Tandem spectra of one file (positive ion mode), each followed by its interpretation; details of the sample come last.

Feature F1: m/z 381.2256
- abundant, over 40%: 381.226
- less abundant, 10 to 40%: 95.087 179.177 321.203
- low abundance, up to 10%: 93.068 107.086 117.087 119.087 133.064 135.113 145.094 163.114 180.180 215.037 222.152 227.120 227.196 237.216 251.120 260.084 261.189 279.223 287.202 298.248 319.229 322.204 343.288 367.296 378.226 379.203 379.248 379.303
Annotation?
Best ion formula, uncertain: C19H34NaO6+. Eluted at 4.8 min.

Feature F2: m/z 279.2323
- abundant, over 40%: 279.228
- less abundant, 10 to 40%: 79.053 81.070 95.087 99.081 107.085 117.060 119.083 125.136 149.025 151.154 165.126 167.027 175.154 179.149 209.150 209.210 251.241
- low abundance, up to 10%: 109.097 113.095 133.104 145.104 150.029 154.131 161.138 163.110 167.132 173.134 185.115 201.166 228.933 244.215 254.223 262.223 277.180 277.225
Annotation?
By mass alone: 107.085 C8H11+, 99.081 C6H11O+, 81.070 C6H9+. No confident formula. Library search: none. Eluted at 4.9 min.

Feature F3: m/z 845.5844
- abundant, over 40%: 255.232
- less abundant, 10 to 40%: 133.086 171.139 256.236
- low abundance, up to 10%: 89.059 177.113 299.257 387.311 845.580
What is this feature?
[M+H]+ of C42H84O16; a weak lead is CCCCCCCCCCCCCC(=O)OCCOCCOCCOCCOCCOCCOCCOCCOCCOCCOCCOCCOCCOCCO or something close to it. Eluted at 5.0 min.
Assigned peaks: m/z 89.059 C4H9O2+ | m/z 133.086 C6H13O3+ | m/z 171.139 C10H19O2+ | m/z 255.232 C16H31O2+ | m/z 845.580 C42H85O16+ precursor
Candidates for C42H84O16 [M+H]+, with the chance of each: CCCCCCCCCCCCCC(=O)OCCOCCOCCOCCOCCOCCOCCOCCOCCOCCOCCOCCOCCOCCO, p=62% | other, p=38%

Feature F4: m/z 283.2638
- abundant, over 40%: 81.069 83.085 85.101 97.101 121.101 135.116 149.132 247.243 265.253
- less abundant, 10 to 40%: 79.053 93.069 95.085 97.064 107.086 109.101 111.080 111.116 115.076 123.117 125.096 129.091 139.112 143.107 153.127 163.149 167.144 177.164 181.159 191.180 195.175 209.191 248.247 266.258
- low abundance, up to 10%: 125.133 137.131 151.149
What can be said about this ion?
Composition C18H35O2+; not identified further. Eluted at 5.0 min.
Assigned peaks: m/z 79.053 C6H7+ | m/z 81.069 C6H9+ | m/z 83.085 C6H11+ | m/z 85.101 C6H13+ | m/z 93.069 C7H9+ | m/z 95.085 C7H11+ | m/z 97.064 C6H9O+ | m/z 97.101 C7H13+ | m/z 107.086 C8H11+ | m/z 109.101 C8H13+ | m/z 111.080 C7H11O+ | m/z 111.116 C8H15+ | m/z 115.076 C6H11O2+ | m/z 121.101 C9H13+ | m/z 123.117 C9H15+ | m/z 125.096 C8H13O+ | m/z 125.133 C9H17+ | m/z 129.091 C7H13O2+ | m/z 135.116 C10H15+ | m/z 139.112 C9H15O+ | m/z 143.107 C8H15O2+ | m/z 149.132 C11H17+ | m/z 151.149 C11H19+ | m/z 153.127 C10H17O+ | m/z 167.144 C11H19O+ | m/z 181.159 C12H21O+ | m/z 195.175 C13H23O+ (C5H12O lost) | m/z 265.253 C18H33O+ (H2O lost)

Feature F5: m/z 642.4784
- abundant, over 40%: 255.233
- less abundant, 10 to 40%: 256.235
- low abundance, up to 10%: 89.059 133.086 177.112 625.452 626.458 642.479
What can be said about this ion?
Composition C32H68NO11+; not identified further. Eluted at 5.2 min.

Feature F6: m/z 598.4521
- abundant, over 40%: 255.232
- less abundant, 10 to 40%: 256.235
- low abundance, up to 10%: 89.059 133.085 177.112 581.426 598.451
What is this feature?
[M+NH4]+ of C30H60O10; probably CCCCCCCCCCCCCC(=O)OCCOCCOCCOCCOCCOCCOCCOCCO or a near isomer. Eluted at 5.2 min.
Assigned peaks: m/z 89.059 C4H9O2+ | m/z 133.085 C6H13O3+ | m/z 255.232 C16H31O2+ | m/z 581.426 C30H61O10+ (NH3 lost) | m/z 598.451 C30H64NO10+ precursor
Candidates for C30H60O10 [M+NH4]+, with the chance of each: CCCCCCCCCCCCCC(=O)OCCOCCOCCOCCOCCOCCOCCOCCO, p=74% | other, p=26%

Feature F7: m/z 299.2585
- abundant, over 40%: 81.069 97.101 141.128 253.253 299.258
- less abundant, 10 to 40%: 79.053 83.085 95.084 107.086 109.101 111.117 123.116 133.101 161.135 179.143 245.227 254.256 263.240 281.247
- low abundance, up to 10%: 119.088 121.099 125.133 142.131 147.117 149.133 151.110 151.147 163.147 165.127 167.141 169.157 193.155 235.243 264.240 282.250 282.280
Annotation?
C18H35O3+; most likely C18H34O3 as [M+H]+. No structure assigned. Eluted at 5.2 min.
Assigned peaks: m/z 79.053 C6H7+ | m/z 81.069 C6H9+ | m/z 83.085 C6H11+ | m/z 97.101 C7H13+ | m/z 107.086 C8H11+ | m/z 109.101 C8H13+ | m/z 111.117 C8H15+ | m/z 123.116 C9H15+ | m/z 133.101 C10H13+ | m/z 141.128 C9H17O+ | m/z 147.117 C11H15+ | m/z 151.147 C11H19+ | m/z 163.147 C12H19+ | m/z 235.243 C17H31+ (CH2O2 + H2O lost) | m/z 245.227 C18H29+ (3 H2O lost) | m/z 281.247 C18H33O2+ (H2O lost) | m/z 299.258 C18H35O3+ precursor
Candidates for C18H34O3 [M+H]+, with the chance of each: 10-Oxooctadecanoic acid, CCCCCCCCC(=O)CCCCCCCCC(=O)O, p=26% | FA 18:1+1O, CCCCCCCCC1OC1CCCCCCCC(=O)O, p=5% | other, p=69%

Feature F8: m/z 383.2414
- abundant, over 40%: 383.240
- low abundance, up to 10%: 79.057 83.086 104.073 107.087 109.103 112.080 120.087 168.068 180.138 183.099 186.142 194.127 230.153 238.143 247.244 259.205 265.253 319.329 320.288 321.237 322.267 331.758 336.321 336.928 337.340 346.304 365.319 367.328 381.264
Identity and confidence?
Best ion formula, uncertain: C19H36NaO6+. This ion alone may not settle the call. Eluted at 5.4 min.

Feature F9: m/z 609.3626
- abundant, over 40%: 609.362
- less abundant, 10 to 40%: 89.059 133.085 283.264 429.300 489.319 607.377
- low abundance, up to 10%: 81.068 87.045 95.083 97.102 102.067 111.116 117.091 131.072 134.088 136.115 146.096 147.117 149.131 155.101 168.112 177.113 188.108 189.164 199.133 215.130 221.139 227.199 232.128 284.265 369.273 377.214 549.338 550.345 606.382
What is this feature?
By mass alone: 146.096 C10H12N+, 117.091 C6H13O2+, 111.116 C8H15+, 89.059 C4H9O2+. Commonly read as 89.059 (polyethylene glycol unit), though other structures fit. No confident formula. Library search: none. Eluted at 5.4 min.

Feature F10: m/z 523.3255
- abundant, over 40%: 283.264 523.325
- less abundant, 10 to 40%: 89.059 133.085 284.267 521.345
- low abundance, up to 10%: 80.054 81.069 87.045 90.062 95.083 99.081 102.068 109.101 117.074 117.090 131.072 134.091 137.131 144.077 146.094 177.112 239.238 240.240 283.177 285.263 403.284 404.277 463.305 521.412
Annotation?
By mass alone: 133.085 C6H13O3+, 89.059 C4H9O2+. Commonly read as 89.059 (polyethylene glycol unit), though other structures fit. No confident formula. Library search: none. Eluted at 5.5 min.

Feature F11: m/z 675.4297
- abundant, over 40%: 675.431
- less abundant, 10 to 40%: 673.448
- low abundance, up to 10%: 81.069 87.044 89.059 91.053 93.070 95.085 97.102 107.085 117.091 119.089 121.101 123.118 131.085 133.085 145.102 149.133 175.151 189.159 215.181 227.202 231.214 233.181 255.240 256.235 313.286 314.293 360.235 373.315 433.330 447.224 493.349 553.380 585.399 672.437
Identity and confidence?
By mass alone: 145.102 C11H13+, 131.085 C10H11+, 121.101 C9H13+, 117.091 C6H13O2+, 107.085 C8H11+, 95.085 C7H11+, 93.070 C7H9+, 89.059 C4H9O2+, 87.044 C4H7O2+. Commonly read as 89.059 (polyethylene glycol unit), though other structures fit. No confident formula. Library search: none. Eluted at 5.5 min.

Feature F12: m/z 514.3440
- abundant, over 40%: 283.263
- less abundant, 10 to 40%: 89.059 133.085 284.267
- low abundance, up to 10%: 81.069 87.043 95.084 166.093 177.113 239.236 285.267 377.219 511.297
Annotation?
By mass alone: 133.085 C6H13O3+, 89.059 C4H9O2+. No confident formula. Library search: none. Eluted at 5.5 min.

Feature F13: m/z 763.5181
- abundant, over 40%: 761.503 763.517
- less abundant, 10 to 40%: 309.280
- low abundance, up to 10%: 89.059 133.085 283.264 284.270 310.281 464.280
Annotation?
Best ion formula, uncertain: C38H76NaO13+. This ion alone may not settle the call. Eluted at 5.8 min.

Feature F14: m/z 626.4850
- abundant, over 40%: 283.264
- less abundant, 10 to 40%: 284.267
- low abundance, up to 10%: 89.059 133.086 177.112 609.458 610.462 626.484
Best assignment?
Best ion formula, uncertain: C32H68NO10+. Eluted at 5.8 min.

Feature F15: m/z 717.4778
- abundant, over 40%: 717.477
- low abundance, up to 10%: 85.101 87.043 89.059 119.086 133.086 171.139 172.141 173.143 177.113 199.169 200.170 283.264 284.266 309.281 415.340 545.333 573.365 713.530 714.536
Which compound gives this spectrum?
Best ion formula, uncertain: C36H70NaO12+. The call may need more than this one scan. Eluted at 5.8 min.

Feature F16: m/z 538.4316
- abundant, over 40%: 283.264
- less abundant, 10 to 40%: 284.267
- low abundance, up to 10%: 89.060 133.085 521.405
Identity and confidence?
[M+NH4]+ of C28H56O8; probably CCCCCCCCCCCCCCCC(=O)OCCOCCOCCOCCOCCOCCO or a near isomer. Class: Fatty Acyls. Eluted at 6.0 min.
Assigned peaks: m/z 283.264 C18H35O2+
Candidates for C28H56O8 [M+NH4]+, with the chance of each: CCCCCCCCCCCCCCCC(=O)OCCOCCOCCOCCOCCOCCO, p=72% | other, p=28%

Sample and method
Species: Homo sapiens
MS platform: maXis
Sample metadata: treatment: diet with fewer than 10 types of plants; method: maXis QTOF LC-MS
Data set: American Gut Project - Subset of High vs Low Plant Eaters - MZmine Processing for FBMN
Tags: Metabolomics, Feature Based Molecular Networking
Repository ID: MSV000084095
